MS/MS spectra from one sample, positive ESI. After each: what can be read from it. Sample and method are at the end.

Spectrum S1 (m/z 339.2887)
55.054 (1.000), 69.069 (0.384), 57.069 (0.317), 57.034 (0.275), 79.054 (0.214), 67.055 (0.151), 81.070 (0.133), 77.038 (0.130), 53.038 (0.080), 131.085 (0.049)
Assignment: Ion C21H39O3+, likely [M+H]+ of C21H38O3; structure open. Estimated probability 0.79. Elutes at 7.2 min.
Candidates for C21H38O3 [M+H]+, with the chance of each: Glycidyl oleate, CCCCCCCCC=CCCCCCCCC(=O)OCC1CO1 37%; something else 63%

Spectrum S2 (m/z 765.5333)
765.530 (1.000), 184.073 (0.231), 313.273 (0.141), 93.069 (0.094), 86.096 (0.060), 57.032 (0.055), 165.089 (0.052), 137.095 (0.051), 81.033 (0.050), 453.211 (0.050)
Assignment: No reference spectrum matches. No formula scored well. Small ions: 93.069 C7H9+, 86.096 C5H12N+. Elutes at 5.9 min.

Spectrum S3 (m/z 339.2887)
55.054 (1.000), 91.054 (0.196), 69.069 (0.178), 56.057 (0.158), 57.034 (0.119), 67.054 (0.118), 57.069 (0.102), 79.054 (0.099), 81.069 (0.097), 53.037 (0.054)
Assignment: Ion C21H39O3+, likely [M+H]+ of C21H38O3; structure open. Estimated probability 0.79. Elutes at 7.2 min.
Candidates for C21H38O3 [M+H]+, with the chance of each: Glycidyl oleate, CCCCCCCCC=CCCCCCCCC(=O)OCC1CO1 37%; something else 63%

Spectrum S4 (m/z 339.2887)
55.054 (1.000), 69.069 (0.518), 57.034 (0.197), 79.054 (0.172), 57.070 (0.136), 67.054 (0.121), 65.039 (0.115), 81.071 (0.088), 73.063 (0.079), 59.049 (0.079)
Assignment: Ion C21H39O3+, likely [M+H]+ of C21H38O3; structure open. Estimated probability 0.78. Elutes at 7.4 min.
Candidates for C21H38O3 [M+H]+, with the chance of each: Glycidyl oleate, CCCCCCCCC=CCCCCCCCC(=O)OCC1CO1 36%; something else 64%

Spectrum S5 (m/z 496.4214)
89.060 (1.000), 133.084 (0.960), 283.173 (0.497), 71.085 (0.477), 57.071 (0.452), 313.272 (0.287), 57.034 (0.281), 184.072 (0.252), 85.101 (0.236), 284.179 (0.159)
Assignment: Ion C26H58NO7+, likely [M+NH4]+ of C26H54O7; structure open. Elutes at 6.5 min.

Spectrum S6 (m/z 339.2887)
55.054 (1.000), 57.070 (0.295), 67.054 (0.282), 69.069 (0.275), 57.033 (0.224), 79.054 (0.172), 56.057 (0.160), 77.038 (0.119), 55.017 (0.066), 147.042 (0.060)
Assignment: Ion C21H39O3+, likely [M+H]+ of C21H38O3; structure open. Estimated probability 0.78. Elutes at 7.2 min.
Candidates for C21H38O3 [M+H]+, with the chance of each: Glycidyl oleate, CCCCCCCCC=CCCCCCCCC(=O)OCC1CO1 37%; something else 63%

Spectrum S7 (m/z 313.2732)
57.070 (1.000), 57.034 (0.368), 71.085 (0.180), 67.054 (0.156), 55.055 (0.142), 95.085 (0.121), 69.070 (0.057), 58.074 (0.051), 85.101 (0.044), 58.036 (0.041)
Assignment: Likely the lipid MG 16:0 (C19H38O4, [M+H-H2O]+). Estimated probability 0.88. Elutes at 6.9 min.

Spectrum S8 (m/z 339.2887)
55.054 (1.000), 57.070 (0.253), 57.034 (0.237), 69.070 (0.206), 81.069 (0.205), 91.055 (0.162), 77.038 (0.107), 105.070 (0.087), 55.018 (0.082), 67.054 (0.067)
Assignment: Ion C21H39O3+, likely [M+H]+ of C21H38O3; structure open. Estimated probability 0.78. Elutes at 7.5 min.
Candidates for C21H38O3 [M+H]+, with the chance of each: Glycidyl oleate, CCCCCCCCC=CCCCCCCCC(=O)OCC1CO1 37%; something else 63%

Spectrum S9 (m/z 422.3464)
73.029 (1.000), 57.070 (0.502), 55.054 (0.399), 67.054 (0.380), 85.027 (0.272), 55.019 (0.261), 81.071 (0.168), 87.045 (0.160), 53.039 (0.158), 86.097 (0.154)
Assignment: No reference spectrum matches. Tentative formulas, best first: C22H48NO6+ (75% of fragment height). Small ions: 73.029 C3H5O2+, 67.054 C5H7+, 57.070 C4H9+, 55.054 C4H7+, 55.019 C3H3O+. Elutes at 7.0 min.

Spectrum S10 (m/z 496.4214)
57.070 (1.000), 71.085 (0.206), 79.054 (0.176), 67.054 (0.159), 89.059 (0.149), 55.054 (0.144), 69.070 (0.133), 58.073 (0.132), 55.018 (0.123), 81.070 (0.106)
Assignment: Ion C26H58NO7+, likely [M+NH4]+ of C26H54O7; structure open. This scan alone may not settle the call. Estimated probability 0.74. Elutes at 6.5 min.
Candidates for C26H54O7 [M+NH4]+, with the chance of each: 3,6,9,12,15,18-Hexaoxadotriacontan-1-ol, CCCCCCCCCCCCCCOCCOCCOCCOCCOCCOCCO 27%; CCCCCCCCCCOCCOCCOCCOCCOCCOCCOCCCC 5%; something else 68%

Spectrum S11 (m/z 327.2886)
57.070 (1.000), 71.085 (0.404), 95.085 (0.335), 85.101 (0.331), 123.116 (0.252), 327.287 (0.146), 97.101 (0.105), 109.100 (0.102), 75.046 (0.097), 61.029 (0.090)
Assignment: Tentatively the lipid MG 17:0 (C20H40O4, [M+H-H2O]+). Estimated probability 0.64. Elutes at 7.4 min.

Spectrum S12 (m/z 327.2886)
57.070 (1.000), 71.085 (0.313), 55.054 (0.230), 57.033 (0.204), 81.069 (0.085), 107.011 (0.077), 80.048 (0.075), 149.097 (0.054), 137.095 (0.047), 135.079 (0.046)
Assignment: Ion formula C20H39O3+; adduct and structure open. This scan alone may not settle the call. Estimated probability 0.97. Elutes at 7.3 min.

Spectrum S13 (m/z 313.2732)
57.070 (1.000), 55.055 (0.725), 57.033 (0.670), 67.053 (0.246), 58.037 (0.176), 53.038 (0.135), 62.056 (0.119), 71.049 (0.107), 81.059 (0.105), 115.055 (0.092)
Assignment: Ion C19H37O3+, likely [M+H]+ of C19H36O3; structure open. Estimated probability 0.84. Elutes at 7.2 min.

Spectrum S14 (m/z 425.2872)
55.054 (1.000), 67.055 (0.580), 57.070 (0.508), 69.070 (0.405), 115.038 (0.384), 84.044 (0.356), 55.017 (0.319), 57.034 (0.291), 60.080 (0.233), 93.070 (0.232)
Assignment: [M+Na]+ of C22H42O6, probably Triethylene glycol bis(2-ethylhexanoate), CCCCC(CC)C(=O)OCCOCCOCCOC(=O)C(CC)CCCC. Another ion of the same compound would help confirm this. Estimated probability 0.77. Elutes at 6.8 min.

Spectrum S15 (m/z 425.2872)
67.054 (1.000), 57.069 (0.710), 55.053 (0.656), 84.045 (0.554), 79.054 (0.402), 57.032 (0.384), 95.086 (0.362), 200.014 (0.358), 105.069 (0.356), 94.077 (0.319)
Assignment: [M+Na]+ of C22H42O6, probably Triethylene glycol bis(2-ethylhexanoate), CCCCC(CC)C(=O)OCCOCCOCCOC(=O)C(CC)CCCC. Another ion of the same compound would help confirm this. Estimated probability 0.76. Elutes at 6.8 min.

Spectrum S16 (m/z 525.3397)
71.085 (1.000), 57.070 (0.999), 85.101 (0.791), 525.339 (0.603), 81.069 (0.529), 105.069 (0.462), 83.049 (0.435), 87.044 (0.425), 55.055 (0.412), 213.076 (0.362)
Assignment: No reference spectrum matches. No formula scored well. Small ions: 87.044 C4H7O2+, 85.101 C6H13+, 81.069 C6H9+, 57.070 C4H9+. Elutes at 6.8 min.

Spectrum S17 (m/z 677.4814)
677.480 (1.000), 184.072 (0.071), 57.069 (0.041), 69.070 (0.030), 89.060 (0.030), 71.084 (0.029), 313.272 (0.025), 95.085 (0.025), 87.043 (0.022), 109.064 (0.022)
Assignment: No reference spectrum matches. Tentative formulas, best first: C34H70NaO11+ (76% of fragment height). Small ions: 89.060 C4H9O2+, 87.043 C4H7O2+, 69.070 C5H9+, 57.069 C4H9+. Possible markers: 89.060 (polyethylene glycol unit). Elutes at 6.0 min.

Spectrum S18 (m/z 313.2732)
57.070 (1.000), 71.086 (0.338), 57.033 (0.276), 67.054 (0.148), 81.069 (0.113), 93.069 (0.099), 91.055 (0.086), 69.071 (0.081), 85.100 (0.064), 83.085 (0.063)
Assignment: Likely the lipid MG 16:0 (C19H38O4, [M+H-H2O]+). Estimated probability 0.87. Elutes at 5.6 min.

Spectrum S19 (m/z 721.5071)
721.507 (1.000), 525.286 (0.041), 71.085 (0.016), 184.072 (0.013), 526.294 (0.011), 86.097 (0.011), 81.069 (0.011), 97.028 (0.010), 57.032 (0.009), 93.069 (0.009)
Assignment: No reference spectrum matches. No formula scored well. Small ions: 93.069 C7H9+, 86.097 C5H12N+, 71.085 C5H11+. Elutes at 5.9 min.

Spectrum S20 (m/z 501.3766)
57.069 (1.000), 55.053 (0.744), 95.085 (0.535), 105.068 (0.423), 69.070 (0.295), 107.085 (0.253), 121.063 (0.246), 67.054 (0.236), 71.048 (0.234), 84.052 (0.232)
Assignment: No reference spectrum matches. No formula scored well. Small ions: 107.085 C8H11+, 95.085 C7H11+, 69.070 C5H9+, 57.069 C4H9+, 55.053 C4H7+. Elutes at 6.2 min.

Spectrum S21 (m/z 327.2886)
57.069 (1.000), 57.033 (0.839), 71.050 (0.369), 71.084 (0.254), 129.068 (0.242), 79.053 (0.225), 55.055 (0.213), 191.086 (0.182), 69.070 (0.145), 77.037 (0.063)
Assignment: Tentative composition C20H39O3+. Estimated probability 0.90. Elutes at 7.0 min.

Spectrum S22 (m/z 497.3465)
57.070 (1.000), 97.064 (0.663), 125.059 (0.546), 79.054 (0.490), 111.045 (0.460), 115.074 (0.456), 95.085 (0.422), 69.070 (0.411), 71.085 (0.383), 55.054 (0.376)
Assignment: Tentative composition C28H49O7+. Estimated probability 0.63. Elutes at 7.6 min.

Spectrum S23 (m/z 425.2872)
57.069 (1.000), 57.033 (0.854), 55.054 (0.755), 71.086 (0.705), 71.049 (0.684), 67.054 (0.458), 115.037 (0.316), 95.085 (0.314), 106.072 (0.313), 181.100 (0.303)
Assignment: Tentative composition C22H42NaO6+. Estimated probability 0.69. Elutes at 6.8 min.
Candidates for C22H42O6 [M+Na]+, with the chance of each: Span 40, CCCCCCCCCCCCCCCC(=O)OCC(O)C1OCC(O)C1O 20%; [1-(2,3-dihydroxypropoxy)-1-oxopropan-2-yl] hexadecanoate, CCCCCCCCCCCCCCCC(=O)OC(C)C(=O)OCC(O)CO 3%; something else 77%

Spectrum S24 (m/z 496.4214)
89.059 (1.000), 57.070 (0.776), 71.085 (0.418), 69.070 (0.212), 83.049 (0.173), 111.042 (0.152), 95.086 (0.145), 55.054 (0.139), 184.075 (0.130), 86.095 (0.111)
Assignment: Ion C26H58NO7+, likely [M+NH4]+ of C26H54O7; structure open. This scan alone may not settle the call. Estimated probability 0.74. Elutes at 6.5 min.
Candidates for C26H54O7 [M+NH4]+, with the chance of each: 3,6,9,12,15,18-Hexaoxadotriacontan-1-ol, CCCCCCCCCCCCCCOCCOCCOCCOCCOCCOCCO 27%; CCCCCCCCCCOCCOCCOCCOCCOCCOCCOCCCC 5%; something else 68%

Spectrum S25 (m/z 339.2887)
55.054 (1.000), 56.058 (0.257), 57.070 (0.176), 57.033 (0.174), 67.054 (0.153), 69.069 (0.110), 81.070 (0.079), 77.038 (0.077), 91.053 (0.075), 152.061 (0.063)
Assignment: Ion C21H39O3+, likely [M+H]+ of C21H38O3; structure open. Estimated probability 0.78. Elutes at 6.9 min.
Candidates for C21H38O3 [M+H]+, with the chance of each: Glycidyl oleate, CCCCCCCCC=CCCCCCCCC(=O)OCC1CO1 37%; something else 63%

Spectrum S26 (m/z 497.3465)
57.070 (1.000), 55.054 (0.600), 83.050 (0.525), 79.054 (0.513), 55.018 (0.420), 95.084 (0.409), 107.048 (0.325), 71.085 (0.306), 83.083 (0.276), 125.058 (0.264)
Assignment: Tentative composition C28H49O7+. Estimated probability 0.63. Elutes at 7.6 min.

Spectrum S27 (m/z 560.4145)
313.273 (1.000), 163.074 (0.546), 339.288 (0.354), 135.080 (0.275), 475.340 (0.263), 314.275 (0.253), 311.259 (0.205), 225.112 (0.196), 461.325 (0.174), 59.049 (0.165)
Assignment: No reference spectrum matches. No formula scored well. Small ions: 59.049 C3H7O+. Elutes at 7.4 min.

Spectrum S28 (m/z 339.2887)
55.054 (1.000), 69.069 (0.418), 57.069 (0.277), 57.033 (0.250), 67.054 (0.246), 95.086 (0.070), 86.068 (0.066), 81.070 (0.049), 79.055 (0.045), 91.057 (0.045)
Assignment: Ion C21H39O3+, likely [M+H]+ of C21H38O3; structure open. Estimated probability 0.80. Elutes at 7.5 min.
Candidates for C21H38O3 [M+H]+, with the chance of each: Glycidyl oleate, CCCCCCCCC=CCCCCCCCC(=O)OCC1CO1 37%; something else 63%

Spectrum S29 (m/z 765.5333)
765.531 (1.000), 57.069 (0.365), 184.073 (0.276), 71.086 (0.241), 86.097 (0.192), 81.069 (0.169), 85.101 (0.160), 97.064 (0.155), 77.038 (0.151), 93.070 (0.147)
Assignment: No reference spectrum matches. No formula scored well. Small ions: 86.097 C5H12N+, 85.101 C6H13+, 81.069 C6H9+, 71.086 C5H11+, 57.069 C4H9+. Elutes at 5.9 min.

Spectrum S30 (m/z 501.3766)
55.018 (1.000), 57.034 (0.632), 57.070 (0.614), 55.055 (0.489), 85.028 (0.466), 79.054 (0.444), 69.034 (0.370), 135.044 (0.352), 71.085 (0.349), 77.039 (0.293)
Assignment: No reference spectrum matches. Tentative formulas, best first: C26H54NaO7+ (88% of fragment height). Small ions: 85.028 C4H5O2+, 57.070 C4H9+, 57.034 C3H5O+, 55.055 C4H7+, 55.018 C3H3O+. Elutes at 6.3 min.

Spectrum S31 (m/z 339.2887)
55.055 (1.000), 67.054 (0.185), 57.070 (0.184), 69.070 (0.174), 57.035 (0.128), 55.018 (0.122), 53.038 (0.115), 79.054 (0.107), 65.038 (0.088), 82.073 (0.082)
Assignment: Ion C21H39O3+, likely [M+H]+ of C21H38O3; structure open. Estimated probability 0.77. Elutes at 6.9 min.
Candidates for C21H38O3 [M+H]+, with the chance of each: Glycidyl oleate, CCCCCCCCC=CCCCCCCCC(=O)OCC1CO1 36%; something else 64%

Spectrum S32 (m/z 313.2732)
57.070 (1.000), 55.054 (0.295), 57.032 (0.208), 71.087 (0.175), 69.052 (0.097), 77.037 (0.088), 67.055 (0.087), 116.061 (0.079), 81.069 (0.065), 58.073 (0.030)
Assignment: Ion C19H37O3+, likely [M+H]+ of C19H36O3; structure open. This scan alone may not settle the call. Estimated probability 0.73. Elutes at 7.6 min.

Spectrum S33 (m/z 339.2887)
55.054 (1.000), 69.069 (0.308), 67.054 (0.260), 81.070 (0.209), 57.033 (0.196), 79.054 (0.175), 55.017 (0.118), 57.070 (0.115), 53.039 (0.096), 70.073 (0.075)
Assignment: Ion C21H39O3+, likely [M+H]+ of C21H38O3; structure open. Estimated probability 0.78. Elutes at 7.2 min.
Candidates for C21H38O3 [M+H]+, with the chance of each: Glycidyl oleate, CCCCCCCCC=CCCCCCCCC(=O)OCC1CO1 37%; something else 63%

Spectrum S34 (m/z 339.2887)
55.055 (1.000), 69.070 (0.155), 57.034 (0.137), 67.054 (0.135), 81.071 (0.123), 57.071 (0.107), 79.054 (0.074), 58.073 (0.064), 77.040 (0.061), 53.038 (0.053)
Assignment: Ion C21H39O3+, likely [M+H]+ of C21H38O3; structure open. Estimated probability 0.78. Elutes at 7.7 min.
Candidates for C21H38O3 [M+H]+, with the chance of each: Glycidyl oleate, CCCCCCCCC=CCCCCCCCC(=O)OCC1CO1 37%; something else 63%

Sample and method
Species: Tunicata
Acquired on: 6545 Q-TOF LC/MS
Preparation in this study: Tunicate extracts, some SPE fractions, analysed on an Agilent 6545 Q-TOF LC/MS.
Material: tunicate
Method: Agilent 6545 Q-TOF LC/MS
Study: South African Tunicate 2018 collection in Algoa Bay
